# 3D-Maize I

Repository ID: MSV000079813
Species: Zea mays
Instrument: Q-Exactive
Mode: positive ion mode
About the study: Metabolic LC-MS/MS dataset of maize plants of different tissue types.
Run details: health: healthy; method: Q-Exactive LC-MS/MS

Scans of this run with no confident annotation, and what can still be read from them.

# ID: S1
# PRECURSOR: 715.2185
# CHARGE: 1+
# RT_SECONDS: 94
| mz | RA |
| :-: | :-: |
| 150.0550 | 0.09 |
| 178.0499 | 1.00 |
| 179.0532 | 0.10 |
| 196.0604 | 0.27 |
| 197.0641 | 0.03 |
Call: Ion formula probably C30H39N2O18+. Estimated probability 0.84.
Fragment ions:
  196.0604 = C9H10NO4+
  178.0499 = C9H8NO3+
  150.0550 = C8H8NO2+
Structure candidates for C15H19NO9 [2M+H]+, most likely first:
  0.30 HMBOA + O-Hex, COc1ccc2c(c1)OC(OC1OC(CO)C(O)C(O)C1O)C(=O)N2
  0.03 COc1ccc2c(c1)OC(C1OC(CO)C(O)C(O)C1O)C(=O)N2O
  0.03 CON1C(=O)C(OC2OC(CO)C(O)C(O)C2O)Oc2ccccc21
  0.64 other

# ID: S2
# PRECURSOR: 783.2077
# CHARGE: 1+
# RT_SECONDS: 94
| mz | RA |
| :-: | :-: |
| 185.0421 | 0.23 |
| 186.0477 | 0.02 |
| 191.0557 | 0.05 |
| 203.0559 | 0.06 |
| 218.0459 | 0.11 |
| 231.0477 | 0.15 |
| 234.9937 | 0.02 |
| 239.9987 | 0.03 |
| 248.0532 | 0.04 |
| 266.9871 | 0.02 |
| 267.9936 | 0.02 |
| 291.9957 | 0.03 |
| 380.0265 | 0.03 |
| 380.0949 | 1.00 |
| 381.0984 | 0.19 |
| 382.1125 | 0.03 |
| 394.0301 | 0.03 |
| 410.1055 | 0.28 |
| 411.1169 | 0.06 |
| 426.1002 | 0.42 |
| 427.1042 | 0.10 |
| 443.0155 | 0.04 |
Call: Ion formula probably C31H40N2NaO20+. Another ion of the same compound would help confirm this. Estimated probability 0.77.
Fragment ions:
  410.1055 = C16H21NNaO10+
  380.0949 = C15H19NNaO9+
  248.0532 = C10H11NNaO5+
  218.0459 = C11H8NO4+
  203.0559 = C8H11O6+
  191.0557 = C7H11O6+
  185.0421 = C6H10NaO5+

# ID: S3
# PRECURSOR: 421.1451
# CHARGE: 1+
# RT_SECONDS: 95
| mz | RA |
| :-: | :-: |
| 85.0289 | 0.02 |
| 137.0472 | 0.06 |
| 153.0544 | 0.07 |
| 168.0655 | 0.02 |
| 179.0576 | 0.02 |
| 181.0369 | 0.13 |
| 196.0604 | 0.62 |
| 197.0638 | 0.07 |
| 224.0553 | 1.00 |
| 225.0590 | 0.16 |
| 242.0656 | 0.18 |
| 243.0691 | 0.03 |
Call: Likely COc1ccc2c(c1OC)OC(OC1OC(CO)C(O)C(O)C1O)C(=O)N2O or a close isomer (C16H21NO11, [M+NH4]+). Class: Organooxygen compounds. Estimated probability 0.72.
Fragment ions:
  242.0656 = C10H12NO6+
  224.0553 = C10H10NO5+
  196.0604 = C9H10NO4+
  181.0369 = C8H7NO4+•
  153.0544 = C8H9O3+
Structure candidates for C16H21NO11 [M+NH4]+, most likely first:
  0.72 COc1ccc2c(c1OC)OC(OC1OC(CO)C(O)C(O)C1O)C(=O)N2O
  0.28 other

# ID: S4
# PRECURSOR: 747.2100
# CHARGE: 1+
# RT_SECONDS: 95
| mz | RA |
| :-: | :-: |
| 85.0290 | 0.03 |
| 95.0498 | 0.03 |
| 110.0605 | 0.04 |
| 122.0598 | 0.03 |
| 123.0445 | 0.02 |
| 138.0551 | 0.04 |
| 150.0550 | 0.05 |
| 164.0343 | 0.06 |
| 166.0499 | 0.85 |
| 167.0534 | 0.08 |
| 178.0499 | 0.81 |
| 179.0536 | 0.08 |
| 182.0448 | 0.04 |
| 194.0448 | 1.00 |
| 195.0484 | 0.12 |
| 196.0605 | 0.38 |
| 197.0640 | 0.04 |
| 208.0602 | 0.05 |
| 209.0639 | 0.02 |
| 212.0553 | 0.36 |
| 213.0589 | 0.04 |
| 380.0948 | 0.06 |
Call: Ion formula probably C30H39N2O20+. Estimated probability 0.88.
Fragment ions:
  212.0553 = C9H10NO5+
  208.0602 = C10H10NO4+
  196.0605 = C9H10NO4+
  194.0448 = C9H8NO4+
  178.0499 = C9H8NO3+
  166.0499 = C8H8NO3+
  164.0343 = C8H6NO3+
  150.0550 = C8H8NO2+
Structure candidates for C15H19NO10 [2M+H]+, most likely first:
  0.30 DIMBOA + O-Hex, COc1ccc2c(c1)OC(OC1OC(CO)C(O)C(O)C1O)C(=O)N2O
  0.70 other

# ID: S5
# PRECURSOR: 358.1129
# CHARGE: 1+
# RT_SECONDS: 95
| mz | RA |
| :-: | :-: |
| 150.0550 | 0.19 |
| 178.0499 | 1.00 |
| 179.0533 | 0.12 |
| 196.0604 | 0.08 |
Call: Likely HMBOA + O-Hex, COc1ccc2c(c1)OC(OC1OC(CO)C(O)C(O)C1O)C(=O)N2 or a close isomer (C15H19NO9, [M+H]+). Estimated probability 0.75.
Fragment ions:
  196.0604 = C9H10NO4+
  178.0499 = C9H8NO3+
  150.0550 = C8H8NO2+
Structure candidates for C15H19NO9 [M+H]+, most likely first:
  0.75 HMBOA + O-Hex, COc1ccc2c(c1)OC(OC1OC(CO)C(O)C(O)C1O)C(=O)N2
  0.03 COc1ccc2c(c1)OC(C1OC(CO)C(O)C(O)C1O)C(=O)N2O
  0.22 other

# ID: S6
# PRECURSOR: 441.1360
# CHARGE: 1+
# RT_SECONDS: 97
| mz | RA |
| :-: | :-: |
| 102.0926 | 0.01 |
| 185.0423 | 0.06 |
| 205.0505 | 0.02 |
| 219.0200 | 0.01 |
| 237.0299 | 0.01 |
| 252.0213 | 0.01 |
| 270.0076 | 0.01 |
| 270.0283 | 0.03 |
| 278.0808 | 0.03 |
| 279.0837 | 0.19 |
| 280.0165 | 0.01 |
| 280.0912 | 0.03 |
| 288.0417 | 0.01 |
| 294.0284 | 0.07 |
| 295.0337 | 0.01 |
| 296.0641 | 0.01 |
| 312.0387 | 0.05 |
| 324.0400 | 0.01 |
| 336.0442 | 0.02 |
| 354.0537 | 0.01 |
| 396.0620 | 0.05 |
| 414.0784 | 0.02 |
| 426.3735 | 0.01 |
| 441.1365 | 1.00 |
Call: Precursor loses C6H10O5 to 279.0837.

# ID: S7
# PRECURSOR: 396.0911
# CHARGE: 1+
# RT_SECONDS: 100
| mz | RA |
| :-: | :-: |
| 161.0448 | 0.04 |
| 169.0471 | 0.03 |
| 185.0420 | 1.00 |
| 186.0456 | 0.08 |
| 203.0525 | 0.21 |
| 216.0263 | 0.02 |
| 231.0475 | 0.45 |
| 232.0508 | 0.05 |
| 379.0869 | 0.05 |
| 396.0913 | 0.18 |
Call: Likely DIMBOA + O-Hex, COc1ccc2c(c1)OC(OC1OC(CO)C(O)C(O)C1O)C(=O)N2O or a close isomer (C15H19NO10, [M+Na]+). Estimated probability 0.85.
Fragment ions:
  396.0913 = C15H19NNaO10+ precursor
  231.0475 = C7H12NaO7+
  203.0525 = C6H12NaO6+
  185.0420 = C6H10NaO5+
Structure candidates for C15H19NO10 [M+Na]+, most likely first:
  0.85 DIMBOA + O-Hex, COc1ccc2c(c1)OC(OC1OC(CO)C(O)C(O)C1O)C(=O)N2O
  0.15 other

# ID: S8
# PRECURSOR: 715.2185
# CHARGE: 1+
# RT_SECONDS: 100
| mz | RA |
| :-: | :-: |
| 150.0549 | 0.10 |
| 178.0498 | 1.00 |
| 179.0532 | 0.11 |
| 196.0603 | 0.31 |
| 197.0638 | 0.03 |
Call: Ion formula probably C30H39N2O18+. Estimated probability 0.84.
Fragment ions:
  196.0603 = C9H10NO4+
  178.0498 = C9H8NO3+
  150.0549 = C8H8NO2+
Structure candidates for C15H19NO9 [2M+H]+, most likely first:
  0.30 HMBOA + O-Hex, COc1ccc2c(c1)OC(OC1OC(CO)C(O)C(O)C1O)C(=O)N2
  0.03 COc1ccc2c(c1)OC(C1OC(CO)C(O)C(O)C1O)C(=O)N2O
  0.03 CON1C(=O)C(OC2OC(CO)C(O)C(O)C2O)Oc2ccccc21
  0.64 other

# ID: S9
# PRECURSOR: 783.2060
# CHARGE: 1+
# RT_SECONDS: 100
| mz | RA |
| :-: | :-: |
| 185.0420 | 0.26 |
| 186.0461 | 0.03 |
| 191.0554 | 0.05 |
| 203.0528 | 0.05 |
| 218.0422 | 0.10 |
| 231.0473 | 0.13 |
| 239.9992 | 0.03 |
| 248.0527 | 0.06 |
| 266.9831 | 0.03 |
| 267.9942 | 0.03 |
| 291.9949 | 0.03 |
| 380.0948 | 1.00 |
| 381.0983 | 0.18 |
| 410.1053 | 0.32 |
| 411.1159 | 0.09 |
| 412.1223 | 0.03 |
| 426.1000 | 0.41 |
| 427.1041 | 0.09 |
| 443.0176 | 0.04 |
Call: Ion formula probably C31H40N2NaO20+. Another ion of the same compound would help confirm this. Estimated probability 0.79.
Fragment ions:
  380.0948 = C15H19NNaO9+
  248.0527 = C10H11NNaO5+
  218.0422 = C9H9NNaO4+
  203.0528 = C6H12NaO6+
  191.0554 = C7H11O6+
  185.0420 = C6H10NaO5+

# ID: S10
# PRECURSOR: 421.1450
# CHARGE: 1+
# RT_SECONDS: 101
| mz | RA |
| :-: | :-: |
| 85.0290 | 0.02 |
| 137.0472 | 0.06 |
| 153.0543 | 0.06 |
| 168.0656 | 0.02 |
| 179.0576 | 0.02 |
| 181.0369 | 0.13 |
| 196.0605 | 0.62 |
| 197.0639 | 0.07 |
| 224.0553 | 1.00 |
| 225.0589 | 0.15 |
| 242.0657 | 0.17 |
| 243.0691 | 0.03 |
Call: Likely COc1ccc2c(c1OC)OC(OC1OC(CO)C(O)C(O)C1O)C(=O)N2O or a close isomer (C16H21NO11, [M+NH4]+). Class: Organooxygen compounds. Estimated probability 0.72.
Fragment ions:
  242.0657 = C10H12NO6+
  224.0553 = C10H10NO5+
  196.0605 = C9H10NO4+
  181.0369 = C8H7NO4+•
  153.0543 = C8H9O3+
Structure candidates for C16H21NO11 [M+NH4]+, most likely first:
  0.72 COc1ccc2c(c1OC)OC(OC1OC(CO)C(O)C(O)C1O)C(=O)N2O
  0.28 other

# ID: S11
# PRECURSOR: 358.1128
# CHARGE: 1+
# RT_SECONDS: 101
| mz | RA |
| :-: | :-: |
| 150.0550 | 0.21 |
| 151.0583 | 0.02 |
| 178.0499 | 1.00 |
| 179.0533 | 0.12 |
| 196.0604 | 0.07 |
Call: Likely HMBOA + O-Hex, COc1ccc2c(c1)OC(OC1OC(CO)C(O)C(O)C1O)C(=O)N2 or a close isomer (C15H19NO9, [M+H]+). Estimated probability 0.75.
Fragment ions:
  196.0604 = C9H10NO4+
  178.0499 = C9H8NO3+
  150.0550 = C8H8NO2+
Structure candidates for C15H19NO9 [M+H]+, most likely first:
  0.75 HMBOA + O-Hex, COc1ccc2c(c1)OC(OC1OC(CO)C(O)C(O)C1O)C(=O)N2
  0.03 COc1ccc2c(c1)OC(C1OC(CO)C(O)C(O)C1O)C(=O)N2O
  0.22 other

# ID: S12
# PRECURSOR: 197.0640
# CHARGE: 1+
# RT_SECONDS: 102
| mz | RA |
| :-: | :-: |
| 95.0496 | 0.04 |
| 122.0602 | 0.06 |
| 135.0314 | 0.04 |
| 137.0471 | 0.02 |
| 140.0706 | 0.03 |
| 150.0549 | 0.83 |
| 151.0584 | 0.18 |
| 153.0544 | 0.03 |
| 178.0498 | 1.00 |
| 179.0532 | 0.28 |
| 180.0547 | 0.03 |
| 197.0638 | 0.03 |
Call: [M+H]+ of C9H9NO4; best candidate, uncertain: 2-Hydroxy-7-methoxy-2H-1,4-benzoxazin-3(4H)-one, COc1ccc2c(c1)OC(O)C(=O)N2. What was isolated is the M+1 isotope of that ion. Estimated probability 0.51.

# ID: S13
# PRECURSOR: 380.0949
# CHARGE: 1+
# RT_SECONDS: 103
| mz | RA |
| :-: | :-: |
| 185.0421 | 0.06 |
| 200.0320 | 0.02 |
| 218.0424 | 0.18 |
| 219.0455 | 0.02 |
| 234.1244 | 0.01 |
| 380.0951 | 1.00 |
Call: Likely HMBOA + O-Hex, COc1ccc2c(c1)OC(OC1OC(CO)C(O)C(O)C1O)C(=O)N2 or a close isomer (C15H19NO9, [M+Na]+). Estimated probability 0.70.
Fragment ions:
  380.0951 = C15H19NNaO9+ precursor
  218.0424 = C9H9NNaO4+
  200.0320 = C9H7NNaO3+
  185.0421 = C6H10NaO5+
Structure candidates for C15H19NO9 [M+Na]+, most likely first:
  0.70 HMBOA + O-Hex, COc1ccc2c(c1)OC(OC1OC(CO)C(O)C(O)C1O)C(=O)N2
  0.08 cyclo-dopa 5-O-glucoside, O=C(O)C1Cc2cc(OC3OC(CO)C(O)C(O)C3O)c(O)cc2N1
  0.03 O=C1Nc2ccc(CO)cc2OC1OC1OC(CO)C(O)C(O)C1O
  0.19 other

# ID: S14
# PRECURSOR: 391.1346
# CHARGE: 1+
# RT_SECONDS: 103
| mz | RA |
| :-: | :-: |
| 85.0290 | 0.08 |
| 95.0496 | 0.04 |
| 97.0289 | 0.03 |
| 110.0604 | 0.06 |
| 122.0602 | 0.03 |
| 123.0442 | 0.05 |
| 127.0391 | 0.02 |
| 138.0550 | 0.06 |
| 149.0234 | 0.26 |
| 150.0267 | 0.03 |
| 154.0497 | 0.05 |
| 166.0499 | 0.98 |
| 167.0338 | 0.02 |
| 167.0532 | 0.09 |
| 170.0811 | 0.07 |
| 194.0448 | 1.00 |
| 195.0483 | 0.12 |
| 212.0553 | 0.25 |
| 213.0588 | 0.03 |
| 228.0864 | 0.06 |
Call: Likely DIMBOA + O-Hex, COc1ccc2c(c1)OC(OC1OC(CO)C(O)C(O)C1O)C(=O)N2O or a close isomer (C15H19NO10, [M+NH4]+). Class: Organooxygen compounds. Estimated probability 0.90.
Fragment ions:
  228.0864 = C10H14NO5+
  212.0553 = C9H10NO5+
  194.0448 = C9H8NO4+
  170.0811 = C8H12NO3+
  166.0499 = C8H8NO3+
  154.0497 = C7H8NO3+
  149.0234 = C8H5O3+
  138.0550 = C7H8NO2+
  123.0442 = C7H7O2+
  110.0604 = C6H8NO+
  85.0290 = C4H5O2+
Structure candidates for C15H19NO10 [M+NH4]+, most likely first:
  0.90 DIMBOA + O-Hex, COc1ccc2c(c1)OC(OC1OC(CO)C(O)C(O)C1O)C(=O)N2O
  0.10 other

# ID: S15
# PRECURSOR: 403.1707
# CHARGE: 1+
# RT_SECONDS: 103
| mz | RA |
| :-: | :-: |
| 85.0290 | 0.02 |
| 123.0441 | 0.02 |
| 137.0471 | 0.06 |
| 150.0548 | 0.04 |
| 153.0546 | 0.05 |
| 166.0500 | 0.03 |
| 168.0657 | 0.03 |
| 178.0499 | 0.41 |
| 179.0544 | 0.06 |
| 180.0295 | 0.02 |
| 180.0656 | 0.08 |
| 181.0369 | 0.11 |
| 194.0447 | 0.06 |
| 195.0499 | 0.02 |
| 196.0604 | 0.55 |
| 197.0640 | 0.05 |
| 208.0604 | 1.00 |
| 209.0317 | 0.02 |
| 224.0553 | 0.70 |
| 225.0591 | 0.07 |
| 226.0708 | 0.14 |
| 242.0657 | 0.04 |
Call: Tentative formulas, best first: C17H27N2O9+ (89% of fragment height).

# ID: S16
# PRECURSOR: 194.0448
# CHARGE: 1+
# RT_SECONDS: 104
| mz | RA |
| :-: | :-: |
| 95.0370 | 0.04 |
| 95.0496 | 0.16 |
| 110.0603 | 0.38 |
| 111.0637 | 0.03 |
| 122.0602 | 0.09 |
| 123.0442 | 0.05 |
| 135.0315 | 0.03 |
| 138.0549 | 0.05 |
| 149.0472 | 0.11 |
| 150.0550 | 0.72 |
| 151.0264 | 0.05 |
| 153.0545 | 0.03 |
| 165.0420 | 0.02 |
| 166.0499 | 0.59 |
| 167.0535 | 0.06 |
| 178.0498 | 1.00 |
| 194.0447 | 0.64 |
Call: The ion is C9H8NO4+. Estimated probability 1.00.
Fragment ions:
  194.0447 = C9H8NO4+ precursor
  166.0499 = C8H8NO3+
  150.0550 = C8H8NO2+
  149.0472 = C8H7NO2+•
  138.0549 = C7H8NO2+
  123.0442 = C7H7O2+
  122.0602 = C7H8NO+
  110.0603 = C6H8NO+
  95.0496 = C6H7O+
